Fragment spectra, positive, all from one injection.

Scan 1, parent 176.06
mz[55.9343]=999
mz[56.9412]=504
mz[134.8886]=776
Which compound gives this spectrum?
Likely inorganic or metal-containing ion. This scan alone may not settle the call. It comes off at 7.8 min.

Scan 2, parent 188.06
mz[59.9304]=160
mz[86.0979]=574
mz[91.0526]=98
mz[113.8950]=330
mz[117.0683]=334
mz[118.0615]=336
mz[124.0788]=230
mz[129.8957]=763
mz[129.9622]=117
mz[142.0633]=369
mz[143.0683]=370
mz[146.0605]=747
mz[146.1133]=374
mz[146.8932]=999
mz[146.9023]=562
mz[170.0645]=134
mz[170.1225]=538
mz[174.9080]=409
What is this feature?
Likely inorganic or metal-containing ion. This scan alone may not settle the call. It comes off at 7.8 min.

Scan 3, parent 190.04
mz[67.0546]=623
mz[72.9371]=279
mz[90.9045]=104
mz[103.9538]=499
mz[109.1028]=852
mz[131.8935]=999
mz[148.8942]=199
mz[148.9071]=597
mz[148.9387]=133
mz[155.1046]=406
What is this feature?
Likely inorganic or metal-containing ion. This scan alone may not settle the call. It comes off at 7.8 min.

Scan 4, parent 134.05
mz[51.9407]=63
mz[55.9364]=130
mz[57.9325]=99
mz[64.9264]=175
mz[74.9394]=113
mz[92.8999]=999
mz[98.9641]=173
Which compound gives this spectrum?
Likely inorganic or metal-containing ion. It comes off at 7.8 min.

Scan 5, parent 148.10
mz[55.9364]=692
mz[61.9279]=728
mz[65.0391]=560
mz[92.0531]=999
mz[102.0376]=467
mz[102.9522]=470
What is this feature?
Likely inorganic or metal-containing ion. This scan alone may not settle the call. It comes off at 7.8 min.

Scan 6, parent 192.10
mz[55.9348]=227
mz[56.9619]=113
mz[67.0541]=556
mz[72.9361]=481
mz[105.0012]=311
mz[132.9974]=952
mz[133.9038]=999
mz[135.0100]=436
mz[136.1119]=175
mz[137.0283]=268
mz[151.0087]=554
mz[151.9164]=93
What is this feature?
Likely inorganic or metal-containing ion. This scan alone may not settle the call. It comes off at 7.8 min.

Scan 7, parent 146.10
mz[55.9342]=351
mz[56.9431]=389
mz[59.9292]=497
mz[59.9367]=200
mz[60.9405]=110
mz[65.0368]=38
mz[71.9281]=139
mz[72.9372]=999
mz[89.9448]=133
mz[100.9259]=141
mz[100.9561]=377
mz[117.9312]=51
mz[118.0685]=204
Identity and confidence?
Likely inorganic or metal-containing ion. It comes off at 7.8 min.

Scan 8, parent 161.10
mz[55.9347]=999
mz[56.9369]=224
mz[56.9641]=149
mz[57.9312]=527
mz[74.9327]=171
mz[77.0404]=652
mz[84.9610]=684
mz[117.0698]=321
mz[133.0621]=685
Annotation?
Likely inorganic or metal-containing ion. This scan alone may not settle the call. It comes off at 7.8 min.

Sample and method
Organism: Mus musculus
MS platform: ABI Sciex 5600 TripleTOF
Study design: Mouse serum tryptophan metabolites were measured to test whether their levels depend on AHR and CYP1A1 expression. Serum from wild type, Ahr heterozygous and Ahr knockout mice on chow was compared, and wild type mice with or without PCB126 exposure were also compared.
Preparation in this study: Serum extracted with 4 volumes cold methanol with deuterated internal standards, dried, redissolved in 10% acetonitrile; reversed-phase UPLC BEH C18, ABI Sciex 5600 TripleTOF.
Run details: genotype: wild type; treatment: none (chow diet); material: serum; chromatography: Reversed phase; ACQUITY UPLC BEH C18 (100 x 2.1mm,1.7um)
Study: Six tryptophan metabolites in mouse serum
